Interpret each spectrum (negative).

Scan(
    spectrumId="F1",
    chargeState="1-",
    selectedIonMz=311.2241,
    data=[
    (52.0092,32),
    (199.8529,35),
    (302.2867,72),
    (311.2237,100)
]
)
Ion formula probably C18H31O4-. It comes off at 12.0 min. Energy setting: 40.

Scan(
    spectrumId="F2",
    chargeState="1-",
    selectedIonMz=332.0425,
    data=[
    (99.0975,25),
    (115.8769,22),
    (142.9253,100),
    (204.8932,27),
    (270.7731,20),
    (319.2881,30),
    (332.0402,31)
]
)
Likely inorganic or metal-containing ion. It comes off at 12.0 min. Energy setting: 40.

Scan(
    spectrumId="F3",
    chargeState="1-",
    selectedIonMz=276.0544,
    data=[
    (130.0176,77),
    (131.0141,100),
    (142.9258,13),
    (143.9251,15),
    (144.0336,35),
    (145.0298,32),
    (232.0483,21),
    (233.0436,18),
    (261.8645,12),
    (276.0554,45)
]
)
Tentative formulas, best first: C13H11ClN3O2- (score 0.18, explains 51%). It comes off at 12.0 min. Energy setting: 40.

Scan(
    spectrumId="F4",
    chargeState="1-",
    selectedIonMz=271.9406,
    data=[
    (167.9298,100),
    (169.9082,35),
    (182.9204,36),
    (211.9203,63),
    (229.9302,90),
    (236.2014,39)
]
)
Likely inorganic or metal-containing ion. It comes off at 12.0 min. Energy setting: 40.

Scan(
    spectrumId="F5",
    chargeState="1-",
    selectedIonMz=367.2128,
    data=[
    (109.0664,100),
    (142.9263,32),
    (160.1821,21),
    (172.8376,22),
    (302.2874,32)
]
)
Ion formula probably C20H31O6-. A better scan would help confirm this. Some main peaks are unassigned, so the spectrum may be mixed. It comes off at 12.0 min. Energy setting: 40.

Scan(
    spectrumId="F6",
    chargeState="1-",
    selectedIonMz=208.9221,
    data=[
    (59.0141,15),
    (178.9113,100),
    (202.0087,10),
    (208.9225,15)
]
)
Likely inorganic or metal-containing ion. A better scan would help confirm this. The spectrum may be mixed. It comes off at 12.0 min. Energy setting: 40.

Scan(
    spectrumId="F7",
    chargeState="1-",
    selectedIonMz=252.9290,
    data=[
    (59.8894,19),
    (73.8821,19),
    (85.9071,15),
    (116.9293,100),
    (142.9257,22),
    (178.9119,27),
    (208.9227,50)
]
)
Likely inorganic or metal-containing ion. The spectrum may be mixed. It comes off at 12.0 min. Energy setting: 40.

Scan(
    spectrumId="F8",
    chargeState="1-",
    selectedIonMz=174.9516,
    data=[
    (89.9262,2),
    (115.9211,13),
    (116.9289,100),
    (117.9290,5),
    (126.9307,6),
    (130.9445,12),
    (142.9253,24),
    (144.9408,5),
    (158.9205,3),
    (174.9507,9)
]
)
Likely inorganic or metal-containing ion. It comes off at 12.0 min. Energy setting: 40.

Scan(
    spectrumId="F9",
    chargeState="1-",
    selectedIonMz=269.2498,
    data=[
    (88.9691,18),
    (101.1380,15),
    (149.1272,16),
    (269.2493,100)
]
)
Ion formula probably C17H33O2-. It comes off at 12.1 min. Energy setting: 40.

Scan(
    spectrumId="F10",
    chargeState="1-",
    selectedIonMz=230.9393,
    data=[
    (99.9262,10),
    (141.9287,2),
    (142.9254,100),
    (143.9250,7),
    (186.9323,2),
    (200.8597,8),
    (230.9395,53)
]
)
Likely inorganic or metal-containing ion. The spectrum may be mixed. It comes off at 12.1 min. Energy setting: 40.

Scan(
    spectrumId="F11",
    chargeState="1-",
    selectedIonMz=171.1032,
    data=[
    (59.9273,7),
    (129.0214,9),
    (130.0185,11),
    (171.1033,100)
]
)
Ion formula probably C9H15O3-. It comes off at 12.1 min. Energy setting: 40.

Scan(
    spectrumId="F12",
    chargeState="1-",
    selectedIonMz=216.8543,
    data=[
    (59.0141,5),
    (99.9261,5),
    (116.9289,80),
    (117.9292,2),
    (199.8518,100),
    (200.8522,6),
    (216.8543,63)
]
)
Likely inorganic or metal-containing ion. It comes off at 12.1 min. Energy setting: 40.

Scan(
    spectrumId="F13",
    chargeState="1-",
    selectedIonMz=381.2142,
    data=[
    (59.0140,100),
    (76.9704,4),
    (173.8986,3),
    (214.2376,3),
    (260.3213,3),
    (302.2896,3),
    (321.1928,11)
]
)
Ion formula probably C17H33O9-. A better scan would help confirm this. It comes off at 12.1 min. Energy setting: 40.
Peak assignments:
- 321.1928 = C15H29O7- loss of C2H4O2
- 59.0140 = C2H3O2-

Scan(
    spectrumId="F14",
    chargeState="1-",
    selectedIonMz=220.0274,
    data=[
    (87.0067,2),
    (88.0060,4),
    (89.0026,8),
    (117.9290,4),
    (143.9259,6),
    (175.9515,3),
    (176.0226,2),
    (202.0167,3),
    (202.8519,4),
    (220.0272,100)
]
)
Precursor loses H2O to 202.0167. It comes off at 12.1 min. Energy setting: 40.

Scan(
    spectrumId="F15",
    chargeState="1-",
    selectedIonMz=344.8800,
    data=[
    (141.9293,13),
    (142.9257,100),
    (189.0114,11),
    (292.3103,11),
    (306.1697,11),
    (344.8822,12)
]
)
Likely inorganic or metal-containing ion. A better scan would help confirm this. It comes off at 12.1 min. Energy setting: 40.

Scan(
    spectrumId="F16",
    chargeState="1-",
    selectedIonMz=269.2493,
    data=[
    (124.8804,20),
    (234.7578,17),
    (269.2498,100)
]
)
The ion is C17H33O2-. A better scan would help confirm this. It comes off at 12.1 min. Energy setting: 40.

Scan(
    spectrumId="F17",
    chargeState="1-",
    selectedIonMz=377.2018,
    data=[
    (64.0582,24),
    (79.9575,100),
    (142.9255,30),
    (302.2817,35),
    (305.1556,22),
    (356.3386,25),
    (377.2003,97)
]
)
The ion is C18H33O6S-. A better scan would help confirm this. It comes off at 12.1 min. Energy setting: 40.

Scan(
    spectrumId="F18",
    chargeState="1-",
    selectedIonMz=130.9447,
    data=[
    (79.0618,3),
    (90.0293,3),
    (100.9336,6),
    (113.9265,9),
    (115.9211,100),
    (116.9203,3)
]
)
Likely inorganic or metal-containing ion. It comes off at 12.2 min. Energy setting: 40.

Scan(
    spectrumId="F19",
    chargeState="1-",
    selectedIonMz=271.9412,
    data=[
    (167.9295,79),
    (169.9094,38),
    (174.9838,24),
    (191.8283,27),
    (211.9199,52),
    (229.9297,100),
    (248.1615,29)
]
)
Likely inorganic or metal-containing ion. It comes off at 12.2 min. Energy setting: 40.

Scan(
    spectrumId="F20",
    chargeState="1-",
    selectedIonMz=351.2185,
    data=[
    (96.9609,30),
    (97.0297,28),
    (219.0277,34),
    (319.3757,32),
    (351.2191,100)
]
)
Ion formula probably C20H31O5-. It comes off at 12.2 min. Energy setting: 40.

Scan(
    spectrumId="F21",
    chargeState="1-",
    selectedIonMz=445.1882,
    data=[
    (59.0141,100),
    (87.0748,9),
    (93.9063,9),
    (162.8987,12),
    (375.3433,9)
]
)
Ion formula probably C24H29O8-. It comes off at 12.2 min. Energy setting: 40.
Peak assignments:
- 59.0141 = C2H3O2-

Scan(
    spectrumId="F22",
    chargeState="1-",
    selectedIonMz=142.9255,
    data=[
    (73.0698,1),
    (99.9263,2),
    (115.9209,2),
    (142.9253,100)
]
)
Ion C3BrN2-, likely [M-H]- of C3HBrN2; structure open. It comes off at 12.2 min. Energy setting: 40.

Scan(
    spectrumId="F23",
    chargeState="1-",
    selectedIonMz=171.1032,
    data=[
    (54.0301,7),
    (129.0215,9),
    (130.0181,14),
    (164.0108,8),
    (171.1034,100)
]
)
Ion formula probably C9H15O3-. It comes off at 12.2 min. Energy setting: 40.

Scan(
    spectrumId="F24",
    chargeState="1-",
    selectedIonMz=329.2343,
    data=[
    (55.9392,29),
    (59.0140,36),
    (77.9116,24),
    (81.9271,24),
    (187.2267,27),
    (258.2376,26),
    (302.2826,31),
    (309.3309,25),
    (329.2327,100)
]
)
Ion formula probably C18H33O5-. It comes off at 12.2 min. Energy setting: 40.

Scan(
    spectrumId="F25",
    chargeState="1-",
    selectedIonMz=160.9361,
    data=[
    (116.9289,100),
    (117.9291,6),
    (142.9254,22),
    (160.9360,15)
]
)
Likely inorganic or metal-containing ion. It comes off at 12.3 min. Energy setting: 40.

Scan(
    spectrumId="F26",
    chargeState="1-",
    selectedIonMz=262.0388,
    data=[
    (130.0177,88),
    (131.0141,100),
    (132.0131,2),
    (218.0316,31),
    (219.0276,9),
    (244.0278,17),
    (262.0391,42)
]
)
Likely metal adduct ion. It comes off at 12.3 min. Energy setting: 40.

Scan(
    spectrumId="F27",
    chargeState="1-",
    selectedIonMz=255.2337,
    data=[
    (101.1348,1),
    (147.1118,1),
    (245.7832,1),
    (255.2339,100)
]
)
Ion formula probably C16H31O2-. A better scan would help confirm this. It comes off at 12.3 min. Energy setting: 40.

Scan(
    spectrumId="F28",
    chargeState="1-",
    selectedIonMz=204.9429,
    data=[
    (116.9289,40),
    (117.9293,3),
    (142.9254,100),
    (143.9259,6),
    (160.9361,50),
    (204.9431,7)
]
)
Likely inorganic or metal-containing ion. It comes off at 12.3 min. Energy setting: 40.

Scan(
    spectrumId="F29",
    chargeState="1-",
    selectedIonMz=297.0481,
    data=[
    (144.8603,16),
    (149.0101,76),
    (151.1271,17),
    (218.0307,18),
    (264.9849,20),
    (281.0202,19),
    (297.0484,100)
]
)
Tentative formulas, best first: C10H9N4O7- (score 0.15, explains 43%); C10H17O6S2- (score 0.09, explains 29%). It comes off at 12.3 min. Energy setting: 40.

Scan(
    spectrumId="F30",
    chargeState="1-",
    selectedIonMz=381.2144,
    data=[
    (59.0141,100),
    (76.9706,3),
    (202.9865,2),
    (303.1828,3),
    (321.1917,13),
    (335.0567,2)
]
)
Ion formula probably C17H33O9-. A better scan would help confirm this. It comes off at 12.3 min. Energy setting: 40.
Peak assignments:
- 59.0141 = C2H3O2-

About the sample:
Source: Mus musculus
MS platform: Thermo Q Exactive HF hybrid Orbitrap
Material: anterior cingulate cortex
Genotype: wild type
Strain: C57 (wild-type control for Shank3b)
Sample metadata: sample source: Anterior Cingulate Cortex; treatment: WT; chromatography: Reversed phase; Thermo Hypersil GOLD aQ (100 x 2.1mm,1.9um)
Data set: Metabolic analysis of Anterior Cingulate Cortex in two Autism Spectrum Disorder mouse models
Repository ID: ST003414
